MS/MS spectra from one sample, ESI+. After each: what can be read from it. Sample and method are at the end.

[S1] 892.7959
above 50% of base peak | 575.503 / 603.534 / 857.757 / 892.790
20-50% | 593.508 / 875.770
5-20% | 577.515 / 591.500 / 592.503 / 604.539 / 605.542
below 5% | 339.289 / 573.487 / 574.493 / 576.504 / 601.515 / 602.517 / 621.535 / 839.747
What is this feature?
Neutral losses: NH3 to 875.770, H2O + NH3 to 857.757. It comes off at 557 s.

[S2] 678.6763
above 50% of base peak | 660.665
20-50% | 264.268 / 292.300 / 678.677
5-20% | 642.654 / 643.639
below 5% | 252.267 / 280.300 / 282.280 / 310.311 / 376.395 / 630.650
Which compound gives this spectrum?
Neutral losses: H2O to 660.665, 2 H2O to 642.654. Assigned ions: 660.665 C44H86NO2+, 292.300 C20H38N+, 264.268 C18H34N+. A weak lead: Cer 44:1;O2, C44H87NO3, [M+H]+. It comes off at 558 s.

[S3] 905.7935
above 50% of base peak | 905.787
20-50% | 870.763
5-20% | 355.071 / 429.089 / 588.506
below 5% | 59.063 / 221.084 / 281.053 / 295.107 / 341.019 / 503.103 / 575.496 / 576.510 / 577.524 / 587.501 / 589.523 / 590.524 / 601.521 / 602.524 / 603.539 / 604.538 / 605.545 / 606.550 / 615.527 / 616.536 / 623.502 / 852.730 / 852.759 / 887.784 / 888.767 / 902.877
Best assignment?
The ion is C55H105N2O7+. Another ion of the same compound would help confirm this. It comes off at 559 s.

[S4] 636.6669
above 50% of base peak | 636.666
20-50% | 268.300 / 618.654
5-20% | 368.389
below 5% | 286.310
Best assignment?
Neutral losses: H2O to 618.654. Tentatively N-[(2S,3R)-3-hydroxyoctadecan-2-yl]tetracosanamide, CCCCCCCCCCCCCCCCCCCCCCCC(=O)NC(C)C(O)CCCCCCCCCCCCCCC or a related isomer (C42H85NO2, [M+H]+). It comes off at 560 s.
Possible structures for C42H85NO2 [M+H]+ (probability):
N-[(2S,3R)-3-hydroxyoctadecan-2-yl]tetracosanamide, CCCCCCCCCCCCCCCCCCCCCCCC(=O)NC(C)C(O)CCCCCCCCCCCCCCC: 0.53
N-(1-hydroxyoctadecan-2-yl)tetracosanamide, CCCCCCCCCCCCCCCCCCCCCCCC(=O)NC(CO)CCCCCCCCCCCCCCCC: 0.05
not listed: 0.42

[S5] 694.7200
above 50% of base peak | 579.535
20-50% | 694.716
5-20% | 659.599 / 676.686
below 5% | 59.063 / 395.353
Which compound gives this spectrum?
Likely inorganic or metal-containing ion. It comes off at 561 s.

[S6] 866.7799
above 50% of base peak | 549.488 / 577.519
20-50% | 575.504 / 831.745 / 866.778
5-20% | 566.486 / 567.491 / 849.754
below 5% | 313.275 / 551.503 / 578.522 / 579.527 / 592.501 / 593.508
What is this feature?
Neutral losses: NH3 to 849.754, H2O + NH3 to 831.745. Peaks explained: 831.745 C53H99O6+, 577.519 C37H69O4+, 549.488 C35H65O4+. Ion C53H104NO7+, likely [M+NH4]+ of C53H100O7; structure open. Likely class: Glycerolipids. It comes off at 566 s.

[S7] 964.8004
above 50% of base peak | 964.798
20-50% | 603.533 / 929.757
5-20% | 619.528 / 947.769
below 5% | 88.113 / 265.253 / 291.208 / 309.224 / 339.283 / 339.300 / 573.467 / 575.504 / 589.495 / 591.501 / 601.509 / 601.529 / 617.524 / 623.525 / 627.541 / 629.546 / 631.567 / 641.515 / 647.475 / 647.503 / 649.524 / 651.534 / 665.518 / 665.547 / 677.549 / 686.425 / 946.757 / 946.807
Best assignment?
Ion formula probably C61H106NO7+. It comes off at 567 s.

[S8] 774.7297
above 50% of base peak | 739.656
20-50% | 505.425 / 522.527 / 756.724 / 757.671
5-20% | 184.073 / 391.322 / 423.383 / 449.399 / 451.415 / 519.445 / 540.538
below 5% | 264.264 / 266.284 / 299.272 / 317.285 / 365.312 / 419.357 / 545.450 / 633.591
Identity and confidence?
Ion formula probably C50H96NO4+. This scan alone may not settle the call. It comes off at 568 s.

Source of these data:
Organism: Homo sapiens
Material: HuH-7_Lok liver cell line cells
Genotype: PNPLA3 knockdown (shRNA)
Medium: delipidated serum DMEM
Strain: HuH-7_Lok
Treatment: BSA-oleate
Dose: 200 µM oleate for 24 h
Title: Metabolomics Workbench ST000679 - GNPS - Functional genomics study on Non Alcoholic fatty liver disease (NAFLD) - part II
Tags: Metabolomics Workbench, ST000679, MS analysis
